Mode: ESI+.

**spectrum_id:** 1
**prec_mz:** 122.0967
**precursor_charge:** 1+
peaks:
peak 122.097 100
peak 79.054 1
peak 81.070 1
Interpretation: The ion is C8H12N+. This scan alone may not settle the call. Confidence 0.98. Elutes at 6.5 min. CE 30.
Assigned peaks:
m/z 122.097 C8H12N+ (precursor)
m/z 81.070 C6H9+ (C2H3N lost)
m/z 79.054 C6H7+ (C2H5N lost)

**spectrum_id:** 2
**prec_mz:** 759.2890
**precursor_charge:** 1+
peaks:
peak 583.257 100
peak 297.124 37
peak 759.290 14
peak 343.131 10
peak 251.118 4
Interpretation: Tentative composition C39H43N4O12+. This scan alone may not settle the call. Confidence 0.77. Elutes at 6.5 min. CE 30.
Assigned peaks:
m/z 759.290 C39H43N4O12+ (precursor)
m/z 583.257 C33H35N4O6+
m/z 343.131 C18H19N2O5+
m/z 297.124 C17H17N2O3+
m/z 251.118 C16H15N2O+

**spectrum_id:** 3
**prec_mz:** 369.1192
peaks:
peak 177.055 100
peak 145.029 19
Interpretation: [M+H]+ of C17H20O9; probably 3-O-Feruloylquinic acid, COc1cc(C=CC(=O)OC2CC(O)(C(=O)O)CC(O)C2O)ccc1O or a near isomer. Confidence 0.84. Elutes at 6.5 min. CE 30.
Ranked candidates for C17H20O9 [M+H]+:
3-O-Feruloylquinic acid, COc1cc(C=CC(=O)OC2CC(O)(C(=O)O)CC(O)C2O)ccc1O 0.48
4-Feruloylquinic acid, COc1cc(C=CC(=O)OC2C(O)CC(O)(C(=O)O)CC2O)ccc1O 0.04
COc1cc(C=CC(=O)OC2CC(O)(OC=O)CC(O)C2O)ccc1O 0.04
other 0.44
Assigned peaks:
m/z 177.055 C10H9O3+
m/z 145.029 C9H5O2+

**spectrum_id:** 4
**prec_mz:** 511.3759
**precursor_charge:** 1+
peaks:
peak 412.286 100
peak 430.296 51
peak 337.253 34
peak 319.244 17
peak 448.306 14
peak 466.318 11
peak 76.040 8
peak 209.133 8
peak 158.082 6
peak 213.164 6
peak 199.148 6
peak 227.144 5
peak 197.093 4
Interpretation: Likely formula C28H47NO6 ([M+NH4]+, ion C28H51N2O6+). Confidence 0.84. Elutes at 6.5 min. CE 30.
Ranked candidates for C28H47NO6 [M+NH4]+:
CCOC(=O)CNC(=O)CCC(C)C1CCC2C3C(O)CC4CC(O)CCC4(C)C3CC(O)C12C 0.30
other 0.70
Assigned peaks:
m/z 466.318 C26H44NO6+ (C2H7N lost)
m/z 448.306 C26H42NO5+ (C2H9NO lost)
m/z 430.296 C26H40NO4+ (C2H11NO2 lost)
m/z 412.286 C26H38NO3+ (C2H13NO3 lost)
m/z 227.144 C16H19O+
m/z 213.164 C16H21+
m/z 209.133 C16H17+
m/z 199.148 C15H19+
m/z 197.093 C9H13N2O3+
m/z 158.082 C7H12NO3+
m/z 76.040 C2H6NO2+

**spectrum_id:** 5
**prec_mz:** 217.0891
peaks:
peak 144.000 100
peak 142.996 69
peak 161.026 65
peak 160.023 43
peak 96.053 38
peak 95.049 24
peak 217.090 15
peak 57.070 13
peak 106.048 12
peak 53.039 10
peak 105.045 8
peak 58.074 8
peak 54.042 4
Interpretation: Probably not a sample metabolite as such: magnesium adduct ion, MgC4H16N3O4Na+. Confidence 0.55. Elutes at 6.5 min. CE 30.

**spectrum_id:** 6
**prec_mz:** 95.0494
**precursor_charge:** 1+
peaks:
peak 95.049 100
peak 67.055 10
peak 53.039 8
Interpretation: Likely formula C6H6O ([M+H]+, ion C6H7O+). Confidence 0.86. Elutes at 6.5 min. CE 30.
Ranked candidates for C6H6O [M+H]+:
Phenol, Oc1ccccc1 0.41
bicyclo[2.2.0]hex-5-en-2-one, O=C1CC2C=CC12 0.04
other 0.55
Assigned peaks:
m/z 95.049 C6H7O+ (precursor)
m/z 67.055 C5H7+ (CO lost)
m/z 53.039 C4H5+ (C2H2O lost)

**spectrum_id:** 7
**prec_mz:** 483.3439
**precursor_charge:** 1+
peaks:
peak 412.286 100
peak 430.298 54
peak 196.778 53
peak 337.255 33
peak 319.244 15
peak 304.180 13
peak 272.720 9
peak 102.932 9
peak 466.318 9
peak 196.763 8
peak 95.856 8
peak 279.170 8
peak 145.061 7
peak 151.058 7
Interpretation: [M+NH4]+ of C26H43NO6; probably glycocholic acid, CC(CCC(=O)NCC(=O)O)C1CCC2C3C(O)CC4CC(O)CCC4(C)C3CC(O)C12C or a near isomer. Elutes at 6.5 min. CE 30.

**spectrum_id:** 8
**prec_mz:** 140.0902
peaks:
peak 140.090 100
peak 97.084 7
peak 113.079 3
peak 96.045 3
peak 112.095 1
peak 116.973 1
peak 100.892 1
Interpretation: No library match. No confident formula. Losses from the precursor: HCN to 113.079, HNCO to 97.084. Elutes at 6.6 min. CE 30.

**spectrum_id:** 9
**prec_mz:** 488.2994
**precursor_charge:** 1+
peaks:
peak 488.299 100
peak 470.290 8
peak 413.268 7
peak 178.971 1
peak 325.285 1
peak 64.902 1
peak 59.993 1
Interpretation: [M+Na]+ of C26H43NO6; probably glycocholic acid, CC(CCC(=O)NCC(=O)O)C1CCC2C3C(O)CC4CC(O)CCC4(C)C3CC(O)C12C or a near isomer. Confidence 0.76. Elutes at 6.6 min. CE 30.
Ranked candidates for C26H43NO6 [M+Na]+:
CC(CCC(=O)NCC(=O)O)C1CCC2C3(O)CCC4CC(O)CCC4(C)C3CC(O)C12C 0.17
CC(CCC(=O)NCC(=O)O)C1CCC2C3CC(O)C4CC(O)CCC4(C)C3CC(O)C12C 0.14
glycocholic acid, CC(CCC(=O)NCC(=O)O)C1CCC2C3C(O)CC4CC(O)CCC4(C)C3CC(O)C12C 0.13
other 0.56
Assigned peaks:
m/z 488.299 C26H43NNaO6+ (precursor)
m/z 470.290 C26H41NNaO5+ (H2O lost)
m/z 413.268 C24H38NaO4+ (C2H5NO2 lost)

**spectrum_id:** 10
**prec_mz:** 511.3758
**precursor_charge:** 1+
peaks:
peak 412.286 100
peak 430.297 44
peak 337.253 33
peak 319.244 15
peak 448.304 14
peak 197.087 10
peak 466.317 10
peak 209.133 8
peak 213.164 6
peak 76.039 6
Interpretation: Likely formula C28H47NO6 ([M+NH4]+, ion C28H51N2O6+). Confidence 0.84. Elutes at 6.6 min. CE 30.
Ranked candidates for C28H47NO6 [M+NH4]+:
CCOC(=O)CNC(=O)CCC(C)C1CCC2C3C(O)CC4CC(O)CCC4(C)C3CC(O)C12C 0.30
other 0.70
Assigned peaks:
m/z 466.317 C26H44NO6+ (C2H7N lost)
m/z 430.297 C26H40NO4+ (C2H11NO2 lost)
m/z 412.286 C26H38NO3+ (C2H13NO3 lost)
m/z 213.164 C16H21+
m/z 209.133 C16H17+
m/z 76.039 C2H6NO2+

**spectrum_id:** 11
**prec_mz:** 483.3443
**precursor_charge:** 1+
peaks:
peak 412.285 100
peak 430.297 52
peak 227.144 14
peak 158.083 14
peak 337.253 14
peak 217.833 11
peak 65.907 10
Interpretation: [M+NH4]+ of C26H43NO6; best candidate, uncertain: glycocholic acid, CC(CCC(=O)NCC(=O)O)C1CCC2C3C(O)CC4CC(O)CCC4(C)C3CC(O)C12C. Confidence 0.58. Elutes at 6.6 min. CE 30.
Ranked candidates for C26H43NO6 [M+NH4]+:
glycocholic acid, CC(CCC(=O)NCC(=O)O)C1CCC2C3C(O)CC4CC(O)CCC4(C)C3CC(O)C12C 0.58
other 0.42
Assigned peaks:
m/z 430.297 C26H40NO4+ (2 H2O + NH3 lost)
m/z 412.285 C26H38NO3+ (H9NO3 lost)
m/z 337.253 C24H33O+
m/z 227.144 C16H19O+

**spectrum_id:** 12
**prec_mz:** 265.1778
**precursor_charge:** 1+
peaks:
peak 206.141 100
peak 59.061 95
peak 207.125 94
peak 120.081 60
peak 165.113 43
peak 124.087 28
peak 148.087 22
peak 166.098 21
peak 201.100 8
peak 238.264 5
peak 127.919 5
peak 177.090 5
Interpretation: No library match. Candidate ion formulas, none certain: C12H21N6O+ 0.61. If right, neutral C12H20N6O, [M+H]+. Assuming C12H21N6O+: assigned ions: 207.125 C10H15N4O+, 206.141 C10H16N5+, 166.098 C8H12N3O+, 165.113 C8H13N4+, 148.087 C8H10N3+, 124.087 C6H10N3+, 120.081 C8H10N+, 59.061 C2H7N2+. Elutes at 6.6 min. CE 30.

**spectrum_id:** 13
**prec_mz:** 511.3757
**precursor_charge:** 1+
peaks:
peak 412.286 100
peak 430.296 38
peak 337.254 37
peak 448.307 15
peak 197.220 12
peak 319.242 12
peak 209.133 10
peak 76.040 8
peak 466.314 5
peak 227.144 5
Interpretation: Likely formula C28H47NO6 ([M+NH4]+, ion C28H51N2O6+). Likely class: Steroids and steroid derivatives. Confidence 0.83. Elutes at 6.6 min. CE 30.
Ranked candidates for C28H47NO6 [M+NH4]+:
CCOC(=O)CNC(=O)CCC(C)C1CCC2C3C(O)CC4CC(O)CCC4(C)C3CC(O)C12C 0.30
other 0.70
Assigned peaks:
m/z 448.307 C26H42NO5+ (C2H9NO lost)
m/z 430.296 C26H40NO4+ (C2H11NO2 lost)
m/z 412.286 C26H38NO3+ (C2H13NO3 lost)
m/z 227.144 C16H19O+
m/z 209.133 C16H17+
m/z 76.040 C2H6NO2+

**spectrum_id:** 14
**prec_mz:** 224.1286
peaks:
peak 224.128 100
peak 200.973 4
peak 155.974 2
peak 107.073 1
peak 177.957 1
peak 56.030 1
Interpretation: Tentative composition C12H18NO3+. Elutes at 6.6 min. CE 30.

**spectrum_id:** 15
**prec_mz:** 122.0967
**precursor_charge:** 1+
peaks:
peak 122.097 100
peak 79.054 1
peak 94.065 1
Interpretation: The ion is C8H12N+. This scan alone may not settle the call. Confidence 0.97. Elutes at 6.6 min. CE 30.
Ranked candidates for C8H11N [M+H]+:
2-(cyclohexen-1-yl)acetonitrile, N#CCC1=CCCCC1 0.24
other 0.76
Assigned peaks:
m/z 122.097 C8H12N+ (precursor)
m/z 94.065 C6H8N+ (C2H4 lost)
m/z 79.054 C6H7+ (C2H5N lost)

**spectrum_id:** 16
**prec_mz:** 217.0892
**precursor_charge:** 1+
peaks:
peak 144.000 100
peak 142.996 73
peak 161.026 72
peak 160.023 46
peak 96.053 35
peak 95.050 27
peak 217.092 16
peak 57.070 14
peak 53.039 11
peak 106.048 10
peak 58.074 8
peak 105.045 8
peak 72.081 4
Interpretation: Probably not a sample metabolite as such: magnesium adduct ion, MgC4H16N3O4Na+. Confidence 0.55. Elutes at 6.7 min. CE 30.

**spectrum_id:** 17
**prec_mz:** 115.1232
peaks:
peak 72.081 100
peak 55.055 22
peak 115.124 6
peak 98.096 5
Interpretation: Likely formula C6H14N2 ([M+H]+, ion C6H15N2+). Confidence 0.74. Elutes at 6.7 min. CE 30.
Ranked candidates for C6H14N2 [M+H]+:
2,4,5-trimethylimidazolidine, CC1NC(C)C(C)N1 0.04
2-methyl-1,3-diazepane, CC1NCCCCN1 0.04
N'-ethenylbutane-1,4-diamine, C=CNCCCCN 0.04
2-(aziridin-1-yl)-2-methylpropan-1-amine, CC(C)(CN)N1CC1 0.03
other 0.85
Assigned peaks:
m/z 115.124 C6H15N2+ (precursor)
m/z 98.096 C6H12N+ (NH3 lost)
m/z 72.081 C4H10N+ (C2H5N lost)
m/z 55.055 C4H7+ (C2H8N2 lost)

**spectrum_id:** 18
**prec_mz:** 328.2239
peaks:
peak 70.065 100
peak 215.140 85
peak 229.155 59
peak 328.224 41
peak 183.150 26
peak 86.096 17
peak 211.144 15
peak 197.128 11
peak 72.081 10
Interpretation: [M+H]+ of C16H29N3O4; a weak lead is Diprotin B, CC(C)CC(NC(=O)C1CCCN1C(=O)C(N)C(C)C)C(=O)O or something close to it. Confidence 0.52. Elutes at 6.7 min. CE 30.
Ranked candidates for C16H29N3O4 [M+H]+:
Diprotin B, CC(C)CC(NC(=O)C1CCCN1C(=O)C(N)C(C)C)C(=O)O 0.30
CCC(C)C(NC(=O)C1CCCN1C(=O)C(N)C(C)C)C(=O)O 0.11
other 0.59
Assigned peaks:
m/z 328.224 C16H30N3O4+ (precursor)
m/z 229.155 C11H21N2O3+ (C5H9NO lost)
m/z 215.140 C10H19N2O3+
m/z 211.144 C11H19N2O2+
m/z 183.150 C10H19N2O+
m/z 86.096 C5H12N+
m/z 72.081 C4H10N+
m/z 70.065 C4H8N+

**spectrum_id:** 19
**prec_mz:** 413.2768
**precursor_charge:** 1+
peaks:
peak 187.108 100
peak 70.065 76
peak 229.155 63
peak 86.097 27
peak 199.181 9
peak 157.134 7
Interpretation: [M+H]+ of C20H36N4O5; a weak lead is CCC(C)C(NC(=O)C(N)CC(C)C)C(=O)N1CCCC1C(=O)NC(C)C(=O)O or something close to it. Confidence 0.52. Elutes at 6.7 min. CE 30.
Assigned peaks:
m/z 229.155 C11H21N2O3+
m/z 199.181 C11H23N2O+
m/z 187.108 C8H15N2O3+
m/z 157.134 C8H17N2O+
m/z 86.097 C5H12N+
m/z 70.065 C4H8N+

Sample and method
Organism or sample type: Homo sapiens
Mass spectrometer: Thermo Q Exactive Plus Orbitrap
Material: jejunum lumen supernatant
Method: HILIC, positive mode
Time: time point 8
This injection: factor: Time point 8
Data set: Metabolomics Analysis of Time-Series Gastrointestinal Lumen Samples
